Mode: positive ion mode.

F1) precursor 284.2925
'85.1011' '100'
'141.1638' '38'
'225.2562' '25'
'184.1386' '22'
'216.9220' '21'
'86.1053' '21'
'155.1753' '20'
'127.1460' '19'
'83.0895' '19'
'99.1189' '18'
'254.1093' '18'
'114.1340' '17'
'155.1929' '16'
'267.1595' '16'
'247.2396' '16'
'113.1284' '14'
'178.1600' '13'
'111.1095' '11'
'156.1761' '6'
Fragments: 225.2562 C16H33+, 141.1638 C10H21+, 85.1011 C6H13+. Ion formula probably C18H38NO+. Some main peaks are unassigned, so the spectrum may be mixed. Retention 8.3 min.

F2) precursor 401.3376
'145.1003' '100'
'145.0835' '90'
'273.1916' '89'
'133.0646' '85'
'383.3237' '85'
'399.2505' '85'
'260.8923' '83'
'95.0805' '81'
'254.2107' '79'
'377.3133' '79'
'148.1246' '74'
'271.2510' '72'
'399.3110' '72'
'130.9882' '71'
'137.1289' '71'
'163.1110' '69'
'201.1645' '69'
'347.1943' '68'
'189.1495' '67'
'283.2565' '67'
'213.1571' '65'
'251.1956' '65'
Ion formula probably C27H45O2+. This scan alone may not settle the call. Some main peaks are unassigned, so the spectrum may be mixed. Retention 8.5 min.

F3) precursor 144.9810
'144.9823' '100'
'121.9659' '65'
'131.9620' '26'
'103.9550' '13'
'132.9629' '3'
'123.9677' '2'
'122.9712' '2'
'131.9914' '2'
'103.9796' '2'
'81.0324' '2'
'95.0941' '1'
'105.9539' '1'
Reads as inorganic or metal-containing ion. Estimated probability 0.80. Retention 8.6 min.

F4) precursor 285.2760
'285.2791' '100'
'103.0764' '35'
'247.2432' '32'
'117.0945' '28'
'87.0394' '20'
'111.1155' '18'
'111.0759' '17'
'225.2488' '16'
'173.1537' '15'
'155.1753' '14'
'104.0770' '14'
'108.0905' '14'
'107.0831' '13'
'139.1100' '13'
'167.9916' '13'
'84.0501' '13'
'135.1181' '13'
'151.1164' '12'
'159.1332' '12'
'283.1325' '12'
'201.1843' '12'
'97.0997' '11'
Main product ions: 173.1537 C10H21O2+, 111.1155 C8H15+, 103.0764 C5H11O2+. Ion formula probably C18H37O2+. Retention 8.5 min.

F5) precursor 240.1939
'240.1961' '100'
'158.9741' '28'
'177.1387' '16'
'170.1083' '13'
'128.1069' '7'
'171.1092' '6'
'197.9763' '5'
Ion formula probably C14H26NO2+. This scan alone may not settle the call. Retention 8.4 min.

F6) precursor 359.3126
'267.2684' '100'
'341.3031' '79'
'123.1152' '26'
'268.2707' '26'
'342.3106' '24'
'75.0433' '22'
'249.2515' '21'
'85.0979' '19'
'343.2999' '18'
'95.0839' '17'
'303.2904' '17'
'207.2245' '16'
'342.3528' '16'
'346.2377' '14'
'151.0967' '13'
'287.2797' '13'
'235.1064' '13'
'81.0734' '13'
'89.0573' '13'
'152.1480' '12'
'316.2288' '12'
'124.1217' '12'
Neutral losses: H2O to 341.3031. Main product ions: 341.3031 C21H41O3+, 267.2684 C18H35O+, 123.1152 C9H15+. Likely formula C21H42O4 ([M+H]+, ion C21H43O4+). Retention 8.1 min.

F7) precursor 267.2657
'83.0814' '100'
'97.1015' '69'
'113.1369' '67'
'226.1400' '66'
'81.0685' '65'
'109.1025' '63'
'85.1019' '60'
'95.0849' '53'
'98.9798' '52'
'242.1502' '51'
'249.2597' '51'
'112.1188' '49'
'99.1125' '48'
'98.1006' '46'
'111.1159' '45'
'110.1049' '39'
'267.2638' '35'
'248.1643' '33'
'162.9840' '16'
Assigned ions: 249.2597 C18H33+, 109.1025 C8H13+, 97.1015 C7H13+, 95.0849 C7H11+, 85.1019 C6H13+, 81.0685 C6H9+. Ion formula probably C18H35O+. Retention 8.5 min.

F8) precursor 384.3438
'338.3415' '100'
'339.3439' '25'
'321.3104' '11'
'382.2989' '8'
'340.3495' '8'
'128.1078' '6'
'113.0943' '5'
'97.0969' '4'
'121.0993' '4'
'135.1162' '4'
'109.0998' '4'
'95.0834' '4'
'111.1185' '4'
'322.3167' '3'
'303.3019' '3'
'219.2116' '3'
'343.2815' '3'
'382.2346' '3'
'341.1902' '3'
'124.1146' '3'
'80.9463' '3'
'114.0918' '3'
Neutral losses: CH2O2 to 338.3415. Fragments: 338.3415 C22H44NO+, 128.1078 C7H14NO+, 113.0943 C7H13O+. Ion formula probably C23H46NO3+. Estimated probability 0.54. Retention 8.0 min.

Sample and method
Source: Homo sapiens
Mass spectrometer: maXis
Time: 4 months after first collection (Time2)
Method: maXis Impact, ESI positive
Material: hand skin swab
Extract: ethanol-water (1:1)
Project: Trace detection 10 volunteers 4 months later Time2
